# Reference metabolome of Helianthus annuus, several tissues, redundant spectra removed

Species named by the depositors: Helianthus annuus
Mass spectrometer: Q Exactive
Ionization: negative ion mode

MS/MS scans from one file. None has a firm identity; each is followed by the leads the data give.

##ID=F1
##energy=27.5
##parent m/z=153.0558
[65.003]=0.01
[81.034]=0.01
[93.034]=0.01
[95.050]=0.02
[97.030]=0.02
[108.022]=0.01
[109.030]=0.10 C6H5O2- (C2H4O lost)
[110.001]=0.01
[122.037]=0.02
[123.045]=1.00 C7H7O2- (CH2O lost)
[124.040]=0.02
[124.049]=0.04
[137.996]=0.02
[153.056]=0.15 C8H9O3- precursor
-> Tentatively Hydroxytyrosol, OCCc1ccc(O)c(O)c1 (C8H10O3, [M-H]-). Class: Phenols. (p = 0.68).
Possible structures for C8H10O3 [M-H]- (probability): Hydroxytyrosol, OCCc1ccc(O)c(O)c1 68%; 5-hydroxy-2-oxabicyclo[3.3.1]non-7-en-6-one, O=C1C=CC2CC1(O)CCO2 6%; 4-hydroxy-4-(2-hydroxyethyl)cyclohexa-2,5-dien-1-one, O=C1C=CC(O)(CCO)C=C1 4%; not listed 22%

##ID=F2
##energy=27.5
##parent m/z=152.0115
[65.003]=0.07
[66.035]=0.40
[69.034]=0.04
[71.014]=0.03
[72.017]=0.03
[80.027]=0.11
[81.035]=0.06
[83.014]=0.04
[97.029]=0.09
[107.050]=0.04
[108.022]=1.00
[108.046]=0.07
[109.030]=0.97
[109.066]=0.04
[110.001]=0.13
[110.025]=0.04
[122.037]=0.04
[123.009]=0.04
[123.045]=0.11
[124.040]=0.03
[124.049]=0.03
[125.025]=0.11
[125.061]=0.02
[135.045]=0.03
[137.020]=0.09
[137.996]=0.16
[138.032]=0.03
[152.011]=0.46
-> Mass differences fit C2H2O to 110.001, CO2 to 108.022.

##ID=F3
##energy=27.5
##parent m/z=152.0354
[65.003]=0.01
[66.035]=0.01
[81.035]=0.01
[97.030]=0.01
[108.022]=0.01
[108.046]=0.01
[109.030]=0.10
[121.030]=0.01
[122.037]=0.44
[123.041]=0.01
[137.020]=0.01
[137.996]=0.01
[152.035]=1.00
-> The ion is C7H6NO3-.

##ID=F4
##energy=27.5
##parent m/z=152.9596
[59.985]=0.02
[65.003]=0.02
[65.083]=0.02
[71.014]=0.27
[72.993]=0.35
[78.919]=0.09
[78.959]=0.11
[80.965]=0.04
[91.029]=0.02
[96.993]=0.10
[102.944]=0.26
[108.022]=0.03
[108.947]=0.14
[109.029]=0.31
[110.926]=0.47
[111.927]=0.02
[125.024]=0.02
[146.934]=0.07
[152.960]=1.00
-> Mass differences fit C2H2O3 to 78.959, HPO3 to 72.993. By mass alone: 72.993 C2HO3-.

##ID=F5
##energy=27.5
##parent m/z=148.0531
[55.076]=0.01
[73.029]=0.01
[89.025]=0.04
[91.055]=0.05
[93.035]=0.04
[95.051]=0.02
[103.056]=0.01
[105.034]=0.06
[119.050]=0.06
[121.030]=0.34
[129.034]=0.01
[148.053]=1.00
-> By mass alone: 121.030 C7H5O2-, 105.034 C7H5O-, 95.051 C6H7O-, 93.035 C6H5O-, 91.055 C7H7-.

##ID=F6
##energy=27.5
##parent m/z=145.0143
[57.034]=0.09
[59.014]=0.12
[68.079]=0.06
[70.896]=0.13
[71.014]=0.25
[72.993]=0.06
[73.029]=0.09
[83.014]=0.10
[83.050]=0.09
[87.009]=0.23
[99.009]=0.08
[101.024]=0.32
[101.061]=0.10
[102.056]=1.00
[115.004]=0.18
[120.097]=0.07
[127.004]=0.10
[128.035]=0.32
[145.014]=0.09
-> The ion is C5H5O5-.

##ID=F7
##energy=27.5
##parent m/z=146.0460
[57.035]=0.05 C3H5O- (C2H3NO3 lost)
[59.014]=0.08 C2H3O2- acetate or sugar cross-ring ion
[71.014]=0.05 C3H3O2- (C2H5NO2 lost)
[71.050]=0.04 C4H7O- (CHNO3 lost)
[72.993]=0.02
[73.029]=0.01
[73.066]=0.01
[74.025]=0.01
[75.009]=0.02
[82.030]=0.01
[83.050]=0.01
[84.045]=0.01
[85.029]=0.12 C4H5O2- (CH3NO2 lost)
[87.009]=0.12 C3H3O3- (C2H5NO lost)
[89.024]=0.01
[101.024]=0.02
[101.061]=0.02
[102.056]=1.00 C4H8NO2- (CO2 lost)
[103.040]=0.01
[103.059]=0.03
[109.979]=0.01
[128.035]=0.33 C5H6NO3- (H2O lost)
[129.019]=0.01
[129.039]=0.02
[146.046]=0.14 C5H8NO4- precursor
-> Likely glutamic acid, NC(CCC(=O)O)C(=O)O (C5H9NO4, [M-H]-). Class: Carboxylic acids and derivatives. (p = 0.85).
Possible structures for C5H9NO4 [M-H]- (probability): glutamic acid, NC(CCC(=O)O)C(=O)O 85%; not listed 15%

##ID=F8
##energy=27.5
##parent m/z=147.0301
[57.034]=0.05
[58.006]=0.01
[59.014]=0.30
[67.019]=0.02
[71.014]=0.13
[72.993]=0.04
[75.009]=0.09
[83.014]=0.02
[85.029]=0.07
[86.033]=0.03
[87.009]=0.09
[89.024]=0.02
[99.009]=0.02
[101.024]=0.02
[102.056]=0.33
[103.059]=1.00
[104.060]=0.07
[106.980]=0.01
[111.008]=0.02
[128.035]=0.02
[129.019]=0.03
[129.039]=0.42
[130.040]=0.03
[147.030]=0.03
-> Ion C5H7O5-, likely [M-H]- of C5H8O5; structure open. Much of the strong signal is not assigned to this ion.
